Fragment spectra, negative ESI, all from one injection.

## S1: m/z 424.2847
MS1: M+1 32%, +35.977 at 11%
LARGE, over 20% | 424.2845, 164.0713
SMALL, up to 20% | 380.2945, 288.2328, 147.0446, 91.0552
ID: A weak lead: FA 18:3 amide of phenylalanine, C27H39NO3, [M-H]-. Observed at 6.3 min. Collision energy 30.

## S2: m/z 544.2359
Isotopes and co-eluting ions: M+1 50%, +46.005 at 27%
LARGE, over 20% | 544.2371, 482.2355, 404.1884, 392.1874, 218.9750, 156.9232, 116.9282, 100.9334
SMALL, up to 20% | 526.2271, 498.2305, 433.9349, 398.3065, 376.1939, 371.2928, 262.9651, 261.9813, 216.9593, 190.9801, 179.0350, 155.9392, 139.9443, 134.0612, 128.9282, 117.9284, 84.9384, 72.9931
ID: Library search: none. No formula scored well. Neutral losses: CH2O2 to 498.2305. Observed at 6.4 min. Collision energy 30.

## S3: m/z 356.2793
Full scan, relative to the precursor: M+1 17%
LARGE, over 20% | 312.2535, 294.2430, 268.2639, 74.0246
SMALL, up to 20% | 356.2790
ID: [M-H]- of C20H39NO4; probably Thr-C16:0, CCCCCCCCCCCCCCCC(=O)NC(C(=O)O)C(C)O or a near isomer. Likely class: Carboxylic acids and derivatives. Observed at 6.3 min. Collision energy 30.
Chance of each structure for C20H39NO4 [M-H]-: Thr-C16:0, CCCCCCCCCCCCCCCC(=O)NC(C(=O)O)C(C)O: 83%; other: 17%

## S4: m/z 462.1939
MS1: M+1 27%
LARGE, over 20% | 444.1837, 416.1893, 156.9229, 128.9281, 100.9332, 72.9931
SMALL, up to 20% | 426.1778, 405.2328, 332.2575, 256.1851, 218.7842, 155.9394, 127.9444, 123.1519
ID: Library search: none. No formula scored well. Neutral losses: H2O to 444.1837, CH2O2 to 416.1893. Observed at 6.3 min. Collision energy 30.

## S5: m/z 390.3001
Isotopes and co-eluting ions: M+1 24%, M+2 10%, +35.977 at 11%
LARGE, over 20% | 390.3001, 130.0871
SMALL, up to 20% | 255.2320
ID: A weak lead: FA 18:3 amide of leucine, C24H41NO3, [M-H]-. Observed at 6.4 min. Collision energy 30.

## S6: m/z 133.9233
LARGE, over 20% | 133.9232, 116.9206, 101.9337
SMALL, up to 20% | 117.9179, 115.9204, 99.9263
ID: Reads as inorganic or metal-containing ion. Observed at 6.4 min. Collision energy 30.

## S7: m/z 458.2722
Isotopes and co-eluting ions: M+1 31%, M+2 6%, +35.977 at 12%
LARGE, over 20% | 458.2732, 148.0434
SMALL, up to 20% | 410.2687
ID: Assigned ions: 410.2687 C26H36NO3-, 148.0434 C5H10NO2S-. Ion C27H40NO3S-, likely [M-H]- of C27H41NO3S; structure open. Likely class: Carboxylic acids and derivatives. Observed at 6.3 min. Collision energy 30.

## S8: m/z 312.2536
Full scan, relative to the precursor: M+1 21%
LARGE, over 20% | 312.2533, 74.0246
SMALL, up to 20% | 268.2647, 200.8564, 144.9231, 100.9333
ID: Fragments: 268.2647 C17H34NO-, 74.0246 C2H4NO2-. [M-H]- of C18H35NO3; probably N-palmitoylglycine, CCCCCCCCCCCCCCCC(=O)NCC(=O)O or a near isomer. Likely class: Carboxylic acids and derivatives. Observed at 6.4 min. Collision energy 30.
Chance of each structure for C18H35NO3 [M-H]-: N-palmitoylglycine, CCCCCCCCCCCCCCCC(=O)NCC(=O)O: 87%; other: 13%

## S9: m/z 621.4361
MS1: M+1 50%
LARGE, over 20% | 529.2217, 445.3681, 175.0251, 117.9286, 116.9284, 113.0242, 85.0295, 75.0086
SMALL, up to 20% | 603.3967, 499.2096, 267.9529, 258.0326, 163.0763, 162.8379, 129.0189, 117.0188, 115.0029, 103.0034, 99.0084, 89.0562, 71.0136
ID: Tentative composition C36H61O8-. Observed at 6.4 min. Collision energy 30.

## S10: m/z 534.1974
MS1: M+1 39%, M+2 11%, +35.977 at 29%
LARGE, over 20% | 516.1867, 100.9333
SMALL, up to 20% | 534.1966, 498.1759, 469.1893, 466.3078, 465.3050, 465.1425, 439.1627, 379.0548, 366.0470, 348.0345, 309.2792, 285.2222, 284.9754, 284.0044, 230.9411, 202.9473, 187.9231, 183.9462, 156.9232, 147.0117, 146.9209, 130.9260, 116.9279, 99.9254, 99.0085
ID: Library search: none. No formula scored well. Neutral losses: H2O to 516.1867, 2 H2O to 498.1759. Observed at 6.4 min. Collision energy 30.

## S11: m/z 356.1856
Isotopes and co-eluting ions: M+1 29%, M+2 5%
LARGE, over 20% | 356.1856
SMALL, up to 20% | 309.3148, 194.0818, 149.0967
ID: Tentative composition C21H26NO4-. Observed at 6.4 min. Collision energy 30.

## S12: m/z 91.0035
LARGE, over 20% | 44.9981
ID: Composition C2H3O4-; not identified further. A better scan would help confirm this. Observed at 6.4 min. Collision energy 30.

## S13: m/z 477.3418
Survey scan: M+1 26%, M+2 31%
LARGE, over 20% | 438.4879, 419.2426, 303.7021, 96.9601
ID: Tentative composition C25H49O8-. A better scan would help confirm this. Observed at 6.3 min. Collision energy 30.

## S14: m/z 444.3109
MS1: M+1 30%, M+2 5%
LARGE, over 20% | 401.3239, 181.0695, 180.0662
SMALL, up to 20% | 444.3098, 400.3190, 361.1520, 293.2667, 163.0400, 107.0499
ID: A weak lead: FA 18:1 amide of tyrosine, C27H43NO4, [M-H]-. Observed at 6.4 min. Collision energy 30.

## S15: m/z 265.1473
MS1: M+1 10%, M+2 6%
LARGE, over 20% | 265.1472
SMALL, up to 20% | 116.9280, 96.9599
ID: Dodecyl sulfate, CCCCCCCCCCCCOS(=O)(=O)O or a close isomer (C12H26O4S, [M-H]-). Likely class: Organic sulfuric acids and derivatives. Observed at 6.4 min. Collision energy 30.
Chance of each structure for C12H26O4S [M-H]-: Dodecyl sulfate, CCCCCCCCCCCCOS(=O)(=O)O: 91%; other: 9%

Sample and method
Organism: Mus musculus
Mass spectrometer: Thermo Orbitrap Exploris 120
Dose: 12 mg/kg
Extract: 80% methanol-water
Time: 8 weeks
Strain: C57BL/6J
Material: ileal contents
Treatment: sodium fluoride (gavage)
Data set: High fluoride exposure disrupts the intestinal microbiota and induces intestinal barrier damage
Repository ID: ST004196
